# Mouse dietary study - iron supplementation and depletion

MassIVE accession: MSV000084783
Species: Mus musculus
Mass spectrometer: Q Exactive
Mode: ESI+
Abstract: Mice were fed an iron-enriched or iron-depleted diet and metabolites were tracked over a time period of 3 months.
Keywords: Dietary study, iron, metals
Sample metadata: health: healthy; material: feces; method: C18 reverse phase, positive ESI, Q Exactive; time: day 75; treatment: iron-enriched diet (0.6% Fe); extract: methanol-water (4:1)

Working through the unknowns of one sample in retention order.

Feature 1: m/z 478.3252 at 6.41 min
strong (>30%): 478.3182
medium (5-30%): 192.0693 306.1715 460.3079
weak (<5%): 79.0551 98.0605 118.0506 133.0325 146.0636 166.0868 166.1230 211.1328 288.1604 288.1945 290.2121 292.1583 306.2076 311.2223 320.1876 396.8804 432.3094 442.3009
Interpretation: Fragments with one fitting formula: 118.0506 C4H8NO3+, 98.0605 C5H8NO+, 79.0551 C6H7+.

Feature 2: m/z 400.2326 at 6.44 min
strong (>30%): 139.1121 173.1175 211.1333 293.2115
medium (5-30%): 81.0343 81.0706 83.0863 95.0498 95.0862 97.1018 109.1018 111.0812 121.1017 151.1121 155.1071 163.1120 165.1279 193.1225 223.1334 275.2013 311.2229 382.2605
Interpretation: Candidate ion formulas, none certain: C20H34NO7+, score 0.77. Top candidate: [M+NH4]+ of C20H30O7. Assuming C20H34NO7+: main product ions: 311.2229 C18H31O4+, 293.2115 C18H29O3+, 275.2013 C18H27O2+, 223.1334 C13H19O3+, 211.1333 C12H19O3+, 193.1225 C12H17O2+, 173.1175 C9H17O3+, 165.1279 C11H17O+, 163.1120 C11H15O+, 155.1071 C9H15O2+, 151.1121 C10H15O+, 139.1121 C9H15O+, 121.1017 C9H13+, 111.0812 C7H11O+, 109.1018 C8H13+, 97.1018 C7H13+, 95.0862 C7H11+, 95.0498 C6H7O+, 83.0863 C6H11+, 81.0706 C6H9+, 81.0343 C5H5O+.

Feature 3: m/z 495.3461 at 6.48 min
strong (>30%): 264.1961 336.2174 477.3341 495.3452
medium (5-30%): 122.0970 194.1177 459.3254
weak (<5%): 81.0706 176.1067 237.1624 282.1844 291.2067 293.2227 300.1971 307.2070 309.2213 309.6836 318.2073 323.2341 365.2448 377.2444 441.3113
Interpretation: Neutral losses: 2 H2O to 459.3254. Fragments with one fitting formula: 122.0970 C8H12N+.

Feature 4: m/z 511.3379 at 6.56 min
strong (>30%): 511.3391 [C27H47N2O7+ (precursor)]
medium (5-30%): 321.2158 339.2285 [C18H31N2O4+] 353.2440 [C19H33N2O4+] 465.2125 493.3239
weak (<5%): 81.0706 [C6H9+] 91.9226 119.0857 [C9H11+] 139.1132 [C9H15O+] 165.1037 [C9H13N2O+] 183.1131 [C9H15N2O2+] 187.1447 [C9H19N2O2+] 261.1961 [C16H25N2O+] 263.2121 [C16H27N2O+] 275.1765 [C16H23N2O2+] 275.2076 281.2221 [C16H29N2O2+] 293.1873 [C16H25N2O3+] 303.2051 335.2325 475.3153
Interpretation: Ion formula probably C27H47N2O7+. This scan alone may not settle the call.

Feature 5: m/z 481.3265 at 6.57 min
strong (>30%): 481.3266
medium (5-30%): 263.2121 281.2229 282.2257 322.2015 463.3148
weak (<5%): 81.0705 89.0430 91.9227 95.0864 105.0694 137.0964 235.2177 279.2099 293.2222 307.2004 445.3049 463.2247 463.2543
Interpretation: Fragments with one fitting formula: 95.0864 C7H11+, 81.0705 C6H9+.

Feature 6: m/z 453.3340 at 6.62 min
strong (>30%): 435.3224 [C25H43N2O4+] 453.3332 [C25H45N2O5+ (precursor)]
medium (5-30%): 417.3118 [C25H41N2O3+]
weak (<5%): 89.0416 191.1185 209.1287 [C11H17N2O2+] 237.1596 247.1807 265.1912 [C15H25N2O2+] 351.2269 371.1807 390.3204 399.3004 407.3504 425.3574
Interpretation: Ion formula probably C25H45N2O5+.

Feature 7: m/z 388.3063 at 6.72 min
strong (>30%): 142.1593 [C9H20N+] 154.1229 [C9H16NO+] 246.1703 [C12H24NO4+]
medium (5-30%): 89.0603 109.1018 [C8H13+] 133.0861 172.1335 [C9H18NO2+] 228.1597 [C12H22NO3+] 229.1436 [C12H21O4+] 335.1846 388.3039 [C21H42NO5+ (precursor)]
weak (<5%): 83.0863 91.0551 91.9222 93.0705 [C7H9+] 95.0861 119.0855 137.0958 [C9H13O+] 163.0747 212.8445 317.1774 371.2277
Interpretation: Ion C21H42NO5+, likely [M+H]+ of C21H41NO5; structure open.

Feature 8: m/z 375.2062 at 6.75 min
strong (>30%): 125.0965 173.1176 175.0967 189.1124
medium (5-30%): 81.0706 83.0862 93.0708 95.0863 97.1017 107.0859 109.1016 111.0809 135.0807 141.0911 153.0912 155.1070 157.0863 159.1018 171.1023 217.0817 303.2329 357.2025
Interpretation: Fragments with one fitting formula: 171.1023 C9H15O3+, 125.0965 C8H13O+, 111.0809 C7H11O+, 109.1016 C8H13+, 107.0859 C8H11+, 97.1017 C7H13+, 95.0863 C7H11+, 93.0708 C7H9+, 83.0862 C6H11+, 81.0706 C6H9+. Candidate ion formulas, none certain: C16H31N4O4S+, score 0.15.

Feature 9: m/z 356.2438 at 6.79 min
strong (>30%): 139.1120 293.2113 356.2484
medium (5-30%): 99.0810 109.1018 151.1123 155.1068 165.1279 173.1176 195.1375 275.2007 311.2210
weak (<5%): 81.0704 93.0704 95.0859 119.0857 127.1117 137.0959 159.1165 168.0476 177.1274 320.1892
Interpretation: Candidate ion formulas, none certain: C19H34NO5+, score 0.80. Assuming C19H34NO5+: peaks explained: 293.2113 C18H29O3+, 275.2007 C18H27O2+, 177.1274 C12H17O+, 173.1176 C9H17O3+, 165.1279 C11H17O+, 159.1165 C12H15+, 155.1068 C9H15O2+, 151.1123 C10H15O+, 139.1120 C9H15O+, 137.0959 C9H13O+, 127.1117 C8H15O+, 119.0857 C9H11+, 109.1018 C8H13+, 99.0810 C6H11O+, 95.0859 C7H11+, 93.0704 C7H9+, 81.0704 C6H9+.

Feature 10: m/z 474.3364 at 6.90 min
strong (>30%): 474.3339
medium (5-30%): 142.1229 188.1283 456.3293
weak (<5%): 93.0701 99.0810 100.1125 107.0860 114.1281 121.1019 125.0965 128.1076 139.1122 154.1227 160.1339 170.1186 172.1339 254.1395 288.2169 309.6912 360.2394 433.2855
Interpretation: Fragments with one fitting formula: 160.1339 C8H18NO2+, 107.0860 C8H11+, 99.0810 C6H11O+. Candidate ion formulas, none certain: C24H48N3O4S+, score 0.09.

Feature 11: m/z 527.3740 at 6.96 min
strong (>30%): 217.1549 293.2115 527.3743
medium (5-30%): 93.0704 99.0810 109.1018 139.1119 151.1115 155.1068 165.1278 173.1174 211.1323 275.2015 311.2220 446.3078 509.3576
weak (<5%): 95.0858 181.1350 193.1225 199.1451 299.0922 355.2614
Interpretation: Fragments with one fitting formula: 109.1018 C8H13+, 99.0810 C6H11O+, 93.0704 C7H9+.

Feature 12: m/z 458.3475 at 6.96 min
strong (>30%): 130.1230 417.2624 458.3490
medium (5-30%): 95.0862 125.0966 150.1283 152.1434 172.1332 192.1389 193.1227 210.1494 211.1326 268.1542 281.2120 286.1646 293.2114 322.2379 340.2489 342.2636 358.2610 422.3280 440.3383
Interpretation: Neutral losses: H2O to 440.3383. Fragments with one fitting formula: 152.1434 C10H18N+, 150.1283 C10H16N+, 125.0966 C8H13O+, 95.0862 C7H11+.

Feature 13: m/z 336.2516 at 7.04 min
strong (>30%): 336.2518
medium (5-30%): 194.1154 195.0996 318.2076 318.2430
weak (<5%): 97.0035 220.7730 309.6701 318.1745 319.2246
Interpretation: Neutral losses: H2O to 318.2430. Candidate ion formulas, none certain: C18H35NNaO3+, score 0.11.

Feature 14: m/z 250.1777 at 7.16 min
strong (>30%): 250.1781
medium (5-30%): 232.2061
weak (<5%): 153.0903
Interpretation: Composition C13H25NNaO2+; not identified further. Another ion of the same compound would help confirm this.

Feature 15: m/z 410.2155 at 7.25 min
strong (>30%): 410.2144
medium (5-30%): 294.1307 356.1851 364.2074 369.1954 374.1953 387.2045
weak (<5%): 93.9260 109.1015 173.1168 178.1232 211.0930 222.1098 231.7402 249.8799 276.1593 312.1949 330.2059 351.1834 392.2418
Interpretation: Neutral losses: 2 H2O to 374.1953, 3 H2O to 356.1851. Fragments with one fitting formula: 109.1015 C8H13+.

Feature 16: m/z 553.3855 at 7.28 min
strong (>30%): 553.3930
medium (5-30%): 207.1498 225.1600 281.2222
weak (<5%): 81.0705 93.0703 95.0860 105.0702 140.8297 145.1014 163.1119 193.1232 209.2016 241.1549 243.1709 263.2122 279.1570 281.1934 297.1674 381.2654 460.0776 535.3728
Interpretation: Candidate ion formulas, none certain: C30H53N2O7+, score 0.89. Top candidate: [M+H]+ of C30H52N2O7. Assuming C30H53N2O7+: assigned ions: 381.2654 C22H37O5+, 297.1674 C11H25N2O7+, 281.2222 C16H29N2O2+, 279.1570 C11H23N2O6+, 263.2122 C16H27N2O+, 243.1709 C12H23N2O3+, 241.1549 C12H21N2O3+, 225.1600 C12H21N2O2+, 209.2016 C13H25N2+, 207.1498 C12H19N2O+, 193.1232 C12H17O2+, 163.1119 C11H15O+, 145.1014 C11H13+, 105.0702 C8H9+, 95.0860 C7H11+, 93.0703 C7H9+, 81.0705 C6H9+.

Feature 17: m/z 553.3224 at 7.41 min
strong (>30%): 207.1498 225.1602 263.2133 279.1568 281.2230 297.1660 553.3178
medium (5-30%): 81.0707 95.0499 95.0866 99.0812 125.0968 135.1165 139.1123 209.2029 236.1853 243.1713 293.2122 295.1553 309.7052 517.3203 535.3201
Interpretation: Fragments with one fitting formula: 139.1123 C9H15O+, 125.0968 C8H13O+, 99.0812 C6H11O+, 95.0866 C7H11+, 95.0499 C6H7O+, 81.0707 C6H9+.

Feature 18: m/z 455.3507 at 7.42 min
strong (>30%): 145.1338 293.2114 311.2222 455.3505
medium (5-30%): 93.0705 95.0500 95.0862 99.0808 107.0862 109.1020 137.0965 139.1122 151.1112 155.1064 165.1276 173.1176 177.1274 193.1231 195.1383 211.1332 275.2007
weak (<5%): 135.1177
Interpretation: Fragments with one fitting formula: 139.1122 C9H15O+, 109.1020 C8H13+, 107.0862 C8H11+, 99.0808 C6H11O+, 95.0862 C7H11+, 95.0500 C6H7O+, 93.0705 C7H9+.

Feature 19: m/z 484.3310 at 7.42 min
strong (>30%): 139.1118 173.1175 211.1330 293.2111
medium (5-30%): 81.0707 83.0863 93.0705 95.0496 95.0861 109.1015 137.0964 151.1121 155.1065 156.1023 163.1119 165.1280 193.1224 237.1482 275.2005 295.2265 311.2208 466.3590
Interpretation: Fragments with one fitting formula: 109.1015 C8H13+, 95.0861 C7H11+, 95.0496 C6H7O+, 93.0705 C7H9+, 83.0863 C6H11+, 81.0707 C6H9+.

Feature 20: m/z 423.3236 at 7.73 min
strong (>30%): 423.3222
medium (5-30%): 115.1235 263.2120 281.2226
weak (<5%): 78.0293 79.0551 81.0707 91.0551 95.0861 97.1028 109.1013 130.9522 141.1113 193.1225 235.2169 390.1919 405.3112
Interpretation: Candidate ion formulas, none certain: C24H43N2O4+, score 0.80. Top candidate: [M+H]+ of C24H42N2O4. Assuming C24H43N2O4+: fragment formulas: 405.3112 C24H41N2O3+, 281.2226 C16H29N2O2+, 263.2120 C16H27N2O+, 235.2169 C15H27N2+, 193.1225 C12H17O2+, 115.1235 C6H15N2+, 109.1013 C8H13+, 95.0861 C7H11+, 91.0551 C7H7+, 81.0707 C6H9+, 79.0551 C6H7+.

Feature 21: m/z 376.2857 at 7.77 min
strong (>30%): 218.1906 [C15H24N+]
medium (5-30%): 204.1750 [C14H22N+] 276.1959 [C17H26NO2+] 376.2866 [C23H38NO3+ (precursor)]
weak (<5%): 95.0861 106.0658 149.1203 195.1381 272.2003 290.2116 358.2804
Interpretation: Ion formula probably C23H38NO3+.
Possible structures for C23H37NO3 [M+H]+ (probability): CCCc1ccc(NC(=O)CCCCCCCCCCCCC(=O)O)cc1 (in silico): 0.06 | COC(=O)CCC12C3CCCC4(O)C3CC3CN4C1C(C(C)C)CCC32C: 0.05 | CCCCCCCCc1ccc(NC(=O)CCCCCCCC(=O)O)cc1 (in silico): 0.03 | not listed: 0.86

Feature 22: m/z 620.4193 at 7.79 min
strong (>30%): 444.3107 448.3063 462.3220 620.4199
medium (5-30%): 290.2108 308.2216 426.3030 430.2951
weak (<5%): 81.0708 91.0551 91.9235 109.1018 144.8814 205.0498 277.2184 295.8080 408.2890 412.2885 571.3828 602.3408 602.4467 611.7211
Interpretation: Candidate ion formulas, none certain: C35H58NO8+, score 0.09.
